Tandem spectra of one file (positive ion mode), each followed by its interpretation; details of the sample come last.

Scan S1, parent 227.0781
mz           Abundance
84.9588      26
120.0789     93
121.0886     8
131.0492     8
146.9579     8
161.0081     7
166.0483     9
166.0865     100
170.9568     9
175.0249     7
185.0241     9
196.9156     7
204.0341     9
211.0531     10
Best ion formula, uncertain: C11H12N2NaO2+. This ion alone may not settle the call. Retention 1.2 min.

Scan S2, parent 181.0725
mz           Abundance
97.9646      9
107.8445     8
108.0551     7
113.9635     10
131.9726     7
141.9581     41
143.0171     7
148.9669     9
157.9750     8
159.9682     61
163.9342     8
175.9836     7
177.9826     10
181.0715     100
Ion formula C7H9N4O2+; adduct and structure open. This scan alone may not settle the call. Much of the strong signal is not assigned to this ion. Retention 1.4 min.

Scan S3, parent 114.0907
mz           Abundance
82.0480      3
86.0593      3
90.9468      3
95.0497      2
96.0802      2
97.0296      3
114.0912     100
Ion formula C6H12NO+; adduct and structure open. This scan alone may not settle the call. Retention 2.1 min.

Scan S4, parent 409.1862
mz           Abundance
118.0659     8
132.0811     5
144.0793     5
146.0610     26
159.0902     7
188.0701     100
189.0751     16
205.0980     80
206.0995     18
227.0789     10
Ion formula C22H25N4O4+; adduct and structure open. This scan alone may not settle the call. Retention 2.0 min.

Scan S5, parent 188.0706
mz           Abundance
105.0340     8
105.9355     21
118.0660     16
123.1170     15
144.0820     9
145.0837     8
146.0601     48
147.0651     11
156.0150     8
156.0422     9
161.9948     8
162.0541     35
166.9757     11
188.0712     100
Ion formula C11H10NO2+; adduct and structure open. May be an in-source fragment. Retention 2.3 min.

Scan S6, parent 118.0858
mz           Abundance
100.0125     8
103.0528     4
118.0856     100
Best ion formula, uncertain: C5H12NO2+. This scan alone may not settle the call. Retention 1.9 min.

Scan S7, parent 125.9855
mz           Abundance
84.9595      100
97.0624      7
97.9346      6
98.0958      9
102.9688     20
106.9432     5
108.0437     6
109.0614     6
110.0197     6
Reads as calcium adduct ion (CaC3H4NO2+). Confidence 0.65. Retention 1.7 min.

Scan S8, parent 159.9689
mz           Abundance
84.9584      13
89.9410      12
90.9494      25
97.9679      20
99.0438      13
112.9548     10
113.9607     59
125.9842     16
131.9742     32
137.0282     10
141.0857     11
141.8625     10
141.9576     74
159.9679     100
Reads as inorganic or metal-containing ion. Confidence 0.65. Retention 1.2 min.

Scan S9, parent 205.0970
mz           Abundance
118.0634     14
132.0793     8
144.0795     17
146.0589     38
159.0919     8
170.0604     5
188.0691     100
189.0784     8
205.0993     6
Ion formula C11H13N2O2+; adduct and structure open. This scan alone may not settle the call. Retention 2.2 min.

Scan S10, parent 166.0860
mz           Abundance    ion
83.0129      9            C4H3O2+ (loss of C5H9N)
84.9590      37
101.0194     9
102.9687     8
103.0556     10
104.0585     10
118.9386     12
120.0805     100          C8H10N+ (loss of CH2O2)
121.1008     10
125.9855     16
131.0478     14           C9H7O+ (loss of H2O + NH3)
143.9928     12
149.0581     8
166.0856     43           precursor
Likely formula C9H11NO2 ([M+H]+, ion C9H12NO2+). Confidence 0.90. Retention 1.7 min.
Candidates, with the chance of each: Phenylalanine, NC(Cc1ccccc1)C(=O)O as [M+H]+: 0.10 | Cinnamic acid, O=C(O)C=Cc1ccccc1 as [M+NH4]+: 0.07 | other: 0.83

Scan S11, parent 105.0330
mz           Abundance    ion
77.0374      13           C6H5+ (loss of CO)
87.9207      4
105.0318     100
Ion formula C7H5O+; adduct and structure open. This scan alone may not settle the call. Confidence 0.94. Retention 2.2 min.

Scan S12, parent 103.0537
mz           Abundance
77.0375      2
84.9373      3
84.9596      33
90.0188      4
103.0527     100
Ion formula C8H7+; adduct and structure open. May be an in-source fragment. Retention 1.2 min.

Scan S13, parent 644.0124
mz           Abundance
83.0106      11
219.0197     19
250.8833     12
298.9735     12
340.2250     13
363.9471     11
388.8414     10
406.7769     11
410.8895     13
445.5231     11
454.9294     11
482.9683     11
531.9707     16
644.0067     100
Reads as inorganic or metal-containing ion. Confidence 0.65. Retention 1.5 min.

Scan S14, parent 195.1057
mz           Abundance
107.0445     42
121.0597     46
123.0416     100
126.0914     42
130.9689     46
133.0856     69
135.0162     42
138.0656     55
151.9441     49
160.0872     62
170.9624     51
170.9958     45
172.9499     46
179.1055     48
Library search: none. No formula scored well. Low-mass fragments fit 133.0856 C6H13O3+. Commonly read as 133.0856 (polyethylene glycol unit), though other structures fit. Retention 2.2 min.

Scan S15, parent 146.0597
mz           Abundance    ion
91.0547      3            C7H7+ (loss of C2HNO)
117.0603     4
118.0646     71           C8H8N+ (loss of CO)
119.0685     3
146.0595     100          precursor
Ion formula C9H8NO+; adduct and structure open. This scan alone may not settle the call. Confidence 0.98. Retention 2.1 min.

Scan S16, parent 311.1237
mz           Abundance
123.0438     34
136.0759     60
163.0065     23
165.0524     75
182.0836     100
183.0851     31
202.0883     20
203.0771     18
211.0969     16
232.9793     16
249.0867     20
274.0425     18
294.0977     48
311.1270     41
[M+H]+ of C14H18N2O6; probably Glutamyltyrosine, NC(CCC(=O)NC(Cc1ccc(O)cc1)C(=O)O)C(=O)O or a near isomer. Retention 1.9 min.

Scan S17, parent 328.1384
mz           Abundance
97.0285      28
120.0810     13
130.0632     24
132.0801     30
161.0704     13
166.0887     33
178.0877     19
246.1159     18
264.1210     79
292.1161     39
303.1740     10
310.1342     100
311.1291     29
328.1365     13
Ion formula C15H22NO7+; adduct and structure open. Retention 1.5 min.

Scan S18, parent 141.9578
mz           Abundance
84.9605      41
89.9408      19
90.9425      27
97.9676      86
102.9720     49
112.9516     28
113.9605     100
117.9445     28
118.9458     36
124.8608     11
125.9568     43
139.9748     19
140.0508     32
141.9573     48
Reads as inorganic or metal-containing ion. Confidence 0.65. Retention 1.9 min.

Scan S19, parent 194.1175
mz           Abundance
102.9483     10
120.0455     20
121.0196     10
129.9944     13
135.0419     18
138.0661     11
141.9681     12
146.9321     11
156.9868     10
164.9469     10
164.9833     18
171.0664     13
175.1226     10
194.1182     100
Best ion formula, uncertain: C11H16NO2+. Retention 1.7 min.

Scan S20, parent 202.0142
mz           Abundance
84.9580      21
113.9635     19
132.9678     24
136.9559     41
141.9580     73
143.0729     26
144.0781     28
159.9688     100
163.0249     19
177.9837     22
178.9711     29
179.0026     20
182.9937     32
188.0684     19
Reads as inorganic or metal-containing ion. Confidence 0.65. Retention 1.4 min.

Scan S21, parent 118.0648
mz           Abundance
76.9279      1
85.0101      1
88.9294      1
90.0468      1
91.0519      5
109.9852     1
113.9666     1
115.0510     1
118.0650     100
Best ion formula, uncertain: C8H8N+. Retention 2.1 min.

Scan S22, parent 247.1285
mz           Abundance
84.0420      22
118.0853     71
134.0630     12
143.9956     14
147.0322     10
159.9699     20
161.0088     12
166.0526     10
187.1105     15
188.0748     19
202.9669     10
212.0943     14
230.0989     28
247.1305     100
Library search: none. No formula scored well. Neutral losses: C5H7NO3 to 118.0853. Retention 1.3 min.

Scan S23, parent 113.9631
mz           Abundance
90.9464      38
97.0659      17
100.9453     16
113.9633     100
Reads as inorganic or metal-containing ion. This scan alone may not settle the call. Confidence 0.78. Retention 2.2 min.

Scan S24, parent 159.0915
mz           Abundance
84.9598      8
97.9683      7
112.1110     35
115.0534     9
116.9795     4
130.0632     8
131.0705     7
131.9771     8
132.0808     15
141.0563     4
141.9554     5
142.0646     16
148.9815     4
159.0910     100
Likely formula C10H10N2 ([M+H]+, ion C10H11N2+). Retention 2.1 min.

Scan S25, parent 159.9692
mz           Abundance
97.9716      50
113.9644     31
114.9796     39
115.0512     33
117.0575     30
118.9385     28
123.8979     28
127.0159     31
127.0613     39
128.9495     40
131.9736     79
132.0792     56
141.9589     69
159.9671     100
Reads as inorganic or metal-containing ion. Confidence 0.65. Retention 1.8 min.

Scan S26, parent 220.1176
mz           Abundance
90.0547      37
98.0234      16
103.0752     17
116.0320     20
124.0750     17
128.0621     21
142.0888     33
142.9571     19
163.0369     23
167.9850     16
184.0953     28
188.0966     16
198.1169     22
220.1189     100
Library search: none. No formula scored well. Neutral losses: 2 H2O to 184.0953. Low-mass fragments fit 103.0752 C5H11O2+, 90.0547 C3H8NO2+. Retention 2.0 min.

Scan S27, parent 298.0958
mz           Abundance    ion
81.0689      6            C6H9+
95.0882      7
120.0790     10
136.0607     100          C5H6N5+ (loss of C6H10O3S)
136.9898     7
143.0111     8
144.0502     6
144.8471     6
170.0759     6
219.1346     9
237.1083     6
239.1103     7
279.1116     7
298.0988     11           precursor
[M+H]+ of C11H15N5O3S; best candidate, uncertain: 5'-methylthioadenosine, CSCC1OC(n2cnc3c(N)ncnc32)C(O)C1O. Class: 5'-deoxyribonucleosides. Confidence 0.56. Retention 2.2 min.
Candidates for C11H15N5O3S [M+H]+, with the chance of each: 5'-methylthioadenosine, CSCC1OC(n2cnc3c(N)ncnc32)C(O)C1O: 0.56 | other: 0.44

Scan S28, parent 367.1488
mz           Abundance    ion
132.0796     30           C9H10N+
143.0723     21           C10H9N+•
144.0823     32
146.0590     54           C9H8NO+
156.0797     41           C11H10N+
188.0696     94           C11H10NO2+ (loss of C6H13NO5)
220.0907     24
229.0824     22
229.0988     24
276.1241     22
332.1117     38           C17H18NO6+ (loss of H2O + NH3)
349.1382     100          C17H21N2O6+ (loss of H2O)
350.1457     47           C17H22N2O6+•
367.1450     28           precursor
Best ion formula, uncertain: C17H23N2O7+. Confidence 0.55. Retention 2.0 min.
Candidates for C17H22N2O7 [M+H]+, with the chance of each: 1-beta-D-Glucopyranosyl-L-tryptophan, NC(Cc1cn(C2OC(CO)C(O)C(O)C2O)c2ccccc12)C(=O)O: 0.45 | other: 0.55

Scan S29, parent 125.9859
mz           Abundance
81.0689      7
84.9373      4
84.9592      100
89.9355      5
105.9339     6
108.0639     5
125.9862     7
Reads as calcium adduct ion (CaC3H4NO2+). Confidence 0.65. Retention 1.2 min.

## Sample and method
Sample origin: Homo sapiens
Acquired on: maXis 4G
Preparation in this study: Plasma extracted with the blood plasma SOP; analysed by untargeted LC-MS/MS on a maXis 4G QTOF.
Clinical group: healthy
Material: blood plasma
Title: Nobel twin study blood plasma
